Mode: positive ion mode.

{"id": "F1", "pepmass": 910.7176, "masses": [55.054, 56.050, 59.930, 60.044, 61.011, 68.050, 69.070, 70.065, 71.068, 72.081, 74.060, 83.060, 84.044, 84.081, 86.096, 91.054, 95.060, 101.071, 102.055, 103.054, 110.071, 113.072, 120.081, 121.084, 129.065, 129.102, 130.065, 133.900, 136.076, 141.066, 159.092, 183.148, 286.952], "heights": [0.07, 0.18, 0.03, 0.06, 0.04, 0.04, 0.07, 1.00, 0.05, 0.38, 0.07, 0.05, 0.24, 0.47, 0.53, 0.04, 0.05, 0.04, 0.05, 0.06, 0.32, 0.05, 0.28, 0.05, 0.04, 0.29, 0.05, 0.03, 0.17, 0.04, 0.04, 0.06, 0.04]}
By mass alone: 130.065 C9H8N+, 110.071 C5H8N3+, 103.054 C8H7+, 102.055 C4H8NO2+, 95.060 C5H7N2+, 86.096 C5H12N+, 84.081 C5H10N+, 84.044 C4H6NO+, 74.060 C3H8NO+, 72.081 C4H10N+, 70.065 C4H8N+, 69.070 C5H9+, 60.044 C2H6NO+, 56.050 C3H6N+, 55.054 C4H7+. Commonly read as 110.071 (histidine immonium), 86.096 (leucine or isoleucine immonium), 84.081 (lysine or pipecolate immonium), though other structures fit. No confident formula. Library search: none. RT 5.6 min.

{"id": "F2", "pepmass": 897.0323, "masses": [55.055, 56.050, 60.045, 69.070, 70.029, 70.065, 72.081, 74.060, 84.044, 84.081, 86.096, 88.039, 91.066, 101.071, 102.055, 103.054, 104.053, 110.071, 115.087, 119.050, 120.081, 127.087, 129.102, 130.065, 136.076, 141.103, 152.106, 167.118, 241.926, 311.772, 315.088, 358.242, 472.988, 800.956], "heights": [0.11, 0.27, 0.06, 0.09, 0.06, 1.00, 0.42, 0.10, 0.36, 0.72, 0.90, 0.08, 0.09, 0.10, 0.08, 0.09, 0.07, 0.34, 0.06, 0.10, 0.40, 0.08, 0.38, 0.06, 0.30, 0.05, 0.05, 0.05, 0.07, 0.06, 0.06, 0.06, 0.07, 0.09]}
By mass alone: 141.103 C7H13N2O+, 130.065 C9H8N+, 127.087 C6H11N2O+, 115.087 C5H11N2O+, 110.071 C5H8N3+, 103.054 C8H7+, 102.055 C4H8NO2+, 101.071 C4H9N2O+, 88.039 C3H6NO2+, 86.096 C5H12N+, 84.081 C5H10N+, 84.044 C4H6NO+, 74.060 C3H8NO+, 72.081 C4H10N+, 70.065 C4H8N+, 70.029 C3H4NO+, 69.070 C5H9+, 60.045 C2H6NO+, 56.050 C3H6N+, 55.055 C4H7+. Commonly read as 110.071 (histidine immonium), 86.096 (leucine or isoleucine immonium), 84.081 (lysine or pipecolate immonium), though other structures fit. No confident formula. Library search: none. RT 5.5 min.

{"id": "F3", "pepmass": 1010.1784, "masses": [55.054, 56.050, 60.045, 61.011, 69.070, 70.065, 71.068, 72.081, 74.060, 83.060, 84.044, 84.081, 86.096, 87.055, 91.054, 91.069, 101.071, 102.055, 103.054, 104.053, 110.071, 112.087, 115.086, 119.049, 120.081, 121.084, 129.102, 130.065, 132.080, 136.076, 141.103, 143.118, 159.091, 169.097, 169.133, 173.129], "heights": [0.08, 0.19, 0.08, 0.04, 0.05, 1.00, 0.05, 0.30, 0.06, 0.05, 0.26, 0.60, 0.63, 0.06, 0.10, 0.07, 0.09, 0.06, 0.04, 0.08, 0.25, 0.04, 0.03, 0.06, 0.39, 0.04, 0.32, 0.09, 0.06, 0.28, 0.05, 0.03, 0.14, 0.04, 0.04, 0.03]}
By mass alone: 159.091 C10H11N2+, 141.103 C7H13N2O+, 132.080 C9H10N+, 130.065 C9H8N+, 110.071 C5H8N3+, 102.055 C4H8NO2+, 101.071 C4H9N2O+, 91.054 C7H7+, 87.055 C3H7N2O+, 86.096 C5H12N+, 84.081 C5H10N+, 84.044 C4H6NO+, 83.060 C4H7N2+, 74.060 C3H8NO+, 72.081 C4H10N+, 70.065 C4H8N+, 60.045 C2H6NO+, 56.050 C3H6N+, 55.054 C4H7+. Commonly read as 110.071 (histidine immonium), 86.096 (leucine or isoleucine immonium), 84.081 (lysine or pipecolate immonium), though other structures fit. No confident formula. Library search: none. RT 5.4 min.

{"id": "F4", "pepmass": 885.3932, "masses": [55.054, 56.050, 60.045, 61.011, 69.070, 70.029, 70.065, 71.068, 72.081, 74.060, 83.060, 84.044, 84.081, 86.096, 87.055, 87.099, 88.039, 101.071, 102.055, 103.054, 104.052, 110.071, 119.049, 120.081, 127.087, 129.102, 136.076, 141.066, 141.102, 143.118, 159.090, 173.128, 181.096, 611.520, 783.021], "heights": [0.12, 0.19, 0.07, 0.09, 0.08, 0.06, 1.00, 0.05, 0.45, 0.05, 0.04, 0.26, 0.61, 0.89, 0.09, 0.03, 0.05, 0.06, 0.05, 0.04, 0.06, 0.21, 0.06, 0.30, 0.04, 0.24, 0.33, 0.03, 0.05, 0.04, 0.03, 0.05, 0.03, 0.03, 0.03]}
By mass alone: 141.102 C7H13N2O+, 110.071 C5H8N3+, 102.055 C4H8NO2+, 101.071 C4H9N2O+, 87.055 C3H7N2O+, 86.096 C5H12N+, 84.081 C5H10N+, 84.044 C4H6NO+, 74.060 C3H8NO+, 72.081 C4H10N+, 70.065 C4H8N+, 70.029 C3H4NO+, 69.070 C5H9+, 60.045 C2H6NO+, 56.050 C3H6N+, 55.054 C4H7+. Commonly read as 110.071 (histidine immonium), 86.096 (leucine or isoleucine immonium), 84.081 (lysine or pipecolate immonium), though other structures fit. No confident formula. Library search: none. RT 5.5 min.

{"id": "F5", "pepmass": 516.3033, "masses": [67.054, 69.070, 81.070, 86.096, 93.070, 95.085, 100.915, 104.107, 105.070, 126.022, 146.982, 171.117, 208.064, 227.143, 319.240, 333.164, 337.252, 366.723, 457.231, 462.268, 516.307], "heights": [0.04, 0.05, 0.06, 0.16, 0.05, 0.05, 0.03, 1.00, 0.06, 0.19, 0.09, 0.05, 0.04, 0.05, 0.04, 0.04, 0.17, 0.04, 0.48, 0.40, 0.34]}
Precursor loses C3H9N to 457.231. By mass alone: 105.070 C8H9+, 104.107 C5H14NO+, 95.085 C7H11+, 86.096 C5H12N+, 81.070 C6H9+, 69.070 C5H9+. Commonly read as 104.107 (choline), 86.096 (leucine or isoleucine immonium), though other structures fit. No confident formula. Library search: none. RT 7.1 min.

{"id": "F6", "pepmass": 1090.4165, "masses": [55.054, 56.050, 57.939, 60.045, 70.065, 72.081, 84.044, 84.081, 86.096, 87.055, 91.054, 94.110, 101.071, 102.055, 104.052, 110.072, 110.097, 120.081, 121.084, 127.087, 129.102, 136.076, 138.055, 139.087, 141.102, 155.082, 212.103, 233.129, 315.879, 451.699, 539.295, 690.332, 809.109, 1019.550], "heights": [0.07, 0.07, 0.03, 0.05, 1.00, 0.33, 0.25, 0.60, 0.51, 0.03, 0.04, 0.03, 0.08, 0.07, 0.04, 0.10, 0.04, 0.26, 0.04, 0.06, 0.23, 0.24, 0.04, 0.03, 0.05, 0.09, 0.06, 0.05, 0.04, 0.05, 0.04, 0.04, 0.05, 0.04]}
By mass alone: 155.082 C7H11N2O2+, 127.087 C6H11N2O+, 110.072 C5H8N3+, 102.055 C4H8NO2+, 101.071 C4H9N2O+, 86.096 C5H12N+, 84.081 C5H10N+, 84.044 C4H6NO+, 72.081 C4H10N+, 70.065 C4H8N+, 56.050 C3H6N+, 55.054 C4H7+. Commonly read as 86.096 (leucine or isoleucine immonium), 84.081 (lysine or pipecolate immonium), 84.044 (glutamate or glutamine fragment), though other structures fit. No confident formula. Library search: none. RT 5.5 min.

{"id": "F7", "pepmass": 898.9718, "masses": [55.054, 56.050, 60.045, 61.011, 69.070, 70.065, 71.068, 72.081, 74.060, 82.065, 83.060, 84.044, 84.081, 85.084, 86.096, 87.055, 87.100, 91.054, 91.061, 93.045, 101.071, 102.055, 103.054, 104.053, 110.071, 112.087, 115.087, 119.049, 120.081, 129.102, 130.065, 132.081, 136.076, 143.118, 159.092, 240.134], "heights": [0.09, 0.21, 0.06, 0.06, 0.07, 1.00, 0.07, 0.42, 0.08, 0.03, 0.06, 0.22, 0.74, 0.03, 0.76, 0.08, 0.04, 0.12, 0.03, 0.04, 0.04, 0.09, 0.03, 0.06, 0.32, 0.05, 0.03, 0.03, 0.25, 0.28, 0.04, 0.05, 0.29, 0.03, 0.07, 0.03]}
By mass alone: 159.092 C10H11N2+, 110.071 C5H8N3+, 102.055 C4H8NO2+, 91.054 C7H7+, 87.055 C3H7N2O+, 86.096 C5H12N+, 84.081 C5H10N+, 84.044 C4H6NO+, 83.060 C4H7N2+, 74.060 C3H8NO+, 72.081 C4H10N+, 70.065 C4H8N+, 69.070 C5H9+, 60.045 C2H6NO+, 56.050 C3H6N+, 55.054 C4H7+. Commonly read as 110.071 (histidine immonium), 86.096 (leucine or isoleucine immonium), 84.081 (lysine or pipecolate immonium), though other structures fit. No confident formula. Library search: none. RT 5.5 min.

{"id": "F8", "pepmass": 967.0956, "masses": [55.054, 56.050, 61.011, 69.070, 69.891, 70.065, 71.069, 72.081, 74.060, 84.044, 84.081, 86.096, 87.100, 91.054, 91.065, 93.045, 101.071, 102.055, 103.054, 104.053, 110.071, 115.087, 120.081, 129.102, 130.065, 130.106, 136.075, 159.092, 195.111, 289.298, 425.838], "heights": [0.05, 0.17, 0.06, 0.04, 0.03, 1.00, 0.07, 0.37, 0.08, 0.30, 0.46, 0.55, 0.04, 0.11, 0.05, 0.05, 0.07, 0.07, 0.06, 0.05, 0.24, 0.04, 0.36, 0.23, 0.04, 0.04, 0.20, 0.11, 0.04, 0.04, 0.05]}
By mass alone: 159.092 C10H11N2+, 110.071 C5H8N3+, 103.054 C8H7+, 102.055 C4H8NO2+, 101.071 C4H9N2O+, 91.054 C7H7+, 86.096 C5H12N+, 84.081 C5H10N+, 84.044 C4H6NO+, 74.060 C3H8NO+, 72.081 C4H10N+, 70.065 C4H8N+, 56.050 C3H6N+, 55.054 C4H7+. Commonly read as 110.071 (histidine immonium), 86.096 (leucine or isoleucine immonium), 84.081 (lysine or pipecolate immonium), though other structures fit. No confident formula. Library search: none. RT 5.4 min.

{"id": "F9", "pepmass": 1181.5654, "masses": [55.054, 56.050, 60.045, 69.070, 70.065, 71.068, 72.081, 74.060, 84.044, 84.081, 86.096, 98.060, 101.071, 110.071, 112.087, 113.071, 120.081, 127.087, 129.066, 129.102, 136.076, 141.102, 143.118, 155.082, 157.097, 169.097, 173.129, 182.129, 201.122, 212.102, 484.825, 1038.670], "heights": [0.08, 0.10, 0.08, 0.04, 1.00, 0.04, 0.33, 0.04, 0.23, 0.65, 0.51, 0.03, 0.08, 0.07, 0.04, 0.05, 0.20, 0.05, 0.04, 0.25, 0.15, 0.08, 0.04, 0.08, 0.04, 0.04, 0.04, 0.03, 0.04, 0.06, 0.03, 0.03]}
By mass alone: 155.082 C7H11N2O2+, 141.102 C7H13N2O+, 127.087 C6H11N2O+, 113.071 C5H9N2O+, 110.071 C5H8N3+, 101.071 C4H9N2O+, 86.096 C5H12N+, 84.081 C5H10N+, 84.044 C4H6NO+, 72.081 C4H10N+, 70.065 C4H8N+, 60.045 C2H6NO+, 56.050 C3H6N+, 55.054 C4H7+. Commonly read as 86.096 (leucine or isoleucine immonium), 84.081 (lysine or pipecolate immonium), 84.044 (glutamate or glutamine fragment), though other structures fit. No confident formula. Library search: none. RT 5.5 min.

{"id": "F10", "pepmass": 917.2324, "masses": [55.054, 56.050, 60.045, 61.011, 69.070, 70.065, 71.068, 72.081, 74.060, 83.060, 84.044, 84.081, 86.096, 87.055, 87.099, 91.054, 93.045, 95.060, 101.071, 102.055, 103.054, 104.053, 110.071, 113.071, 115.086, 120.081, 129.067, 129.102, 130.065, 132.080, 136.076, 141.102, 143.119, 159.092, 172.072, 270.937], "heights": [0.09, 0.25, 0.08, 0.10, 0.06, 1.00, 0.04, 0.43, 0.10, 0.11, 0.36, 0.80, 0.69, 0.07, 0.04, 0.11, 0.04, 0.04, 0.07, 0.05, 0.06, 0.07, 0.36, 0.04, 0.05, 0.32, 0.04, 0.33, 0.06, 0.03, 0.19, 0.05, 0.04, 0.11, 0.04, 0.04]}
By mass alone: 159.092 C10H11N2+, 141.102 C7H13N2O+, 130.065 C9H8N+, 115.086 C5H11N2O+, 110.071 C5H8N3+, 103.054 C8H7+, 101.071 C4H9N2O+, 91.054 C7H7+, 87.055 C3H7N2O+, 86.096 C5H12N+, 84.081 C5H10N+, 84.044 C4H6NO+, 83.060 C4H7N2+, 74.060 C3H8NO+, 72.081 C4H10N+, 70.065 C4H8N+, 69.070 C5H9+, 60.045 C2H6NO+, 56.050 C3H6N+, 55.054 C4H7+. Commonly read as 110.071 (histidine immonium), 86.096 (leucine or isoleucine immonium), 84.081 (lysine or pipecolate immonium), though other structures fit. No confident formula. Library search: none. RT 5.4 min.

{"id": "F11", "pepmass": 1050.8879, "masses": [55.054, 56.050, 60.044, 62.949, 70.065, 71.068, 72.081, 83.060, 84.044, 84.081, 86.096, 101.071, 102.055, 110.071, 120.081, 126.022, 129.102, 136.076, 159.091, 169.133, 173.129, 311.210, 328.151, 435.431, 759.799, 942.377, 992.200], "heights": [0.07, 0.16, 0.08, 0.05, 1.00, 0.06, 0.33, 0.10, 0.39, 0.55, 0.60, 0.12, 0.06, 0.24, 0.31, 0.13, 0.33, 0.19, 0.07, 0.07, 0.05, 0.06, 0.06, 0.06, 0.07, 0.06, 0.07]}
By mass alone: 173.129 C8H17N2O2+, 169.133 C9H17N2O+, 159.091 C10H11N2+, 110.071 C5H8N3+, 102.055 C4H8NO2+, 101.071 C4H9N2O+, 86.096 C5H12N+, 84.081 C5H10N+, 84.044 C4H6NO+, 83.060 C4H7N2+, 72.081 C4H10N+, 70.065 C4H8N+, 60.044 C2H6NO+, 56.050 C3H6N+, 55.054 C4H7+. Commonly read as 110.071 (histidine immonium), 86.096 (leucine or isoleucine immonium), 84.081 (lysine or pipecolate immonium), though other structures fit. No confident formula. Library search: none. RT 5.4 min.

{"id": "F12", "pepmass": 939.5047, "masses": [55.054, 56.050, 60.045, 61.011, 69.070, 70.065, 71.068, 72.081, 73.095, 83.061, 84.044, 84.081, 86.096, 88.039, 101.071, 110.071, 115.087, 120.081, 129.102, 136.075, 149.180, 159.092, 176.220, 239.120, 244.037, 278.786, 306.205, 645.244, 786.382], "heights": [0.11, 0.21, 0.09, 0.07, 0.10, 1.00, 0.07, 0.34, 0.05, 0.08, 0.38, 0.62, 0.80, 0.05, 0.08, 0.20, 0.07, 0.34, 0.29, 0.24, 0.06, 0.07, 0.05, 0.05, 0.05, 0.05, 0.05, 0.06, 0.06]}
By mass alone: 159.092 C10H11N2+, 115.087 C5H11N2O+, 110.071 C5H8N3+, 101.071 C4H9N2O+, 88.039 C3H6NO2+, 86.096 C5H12N+, 84.081 C5H10N+, 84.044 C4H6NO+, 83.061 C4H7N2+, 72.081 C4H10N+, 70.065 C4H8N+, 69.070 C5H9+, 60.045 C2H6NO+, 56.050 C3H6N+, 55.054 C4H7+. Commonly read as 110.071 (histidine immonium), 86.096 (leucine or isoleucine immonium), 84.081 (lysine or pipecolate immonium), though other structures fit. No confident formula. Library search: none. RT 5.6 min.

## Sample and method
Sample origin: Mus musculus
Acquired on: Q Exactive
Sample metadata: material: liver; extract: 70% methanol
Dataset: BAAT knockout mouse metabolome
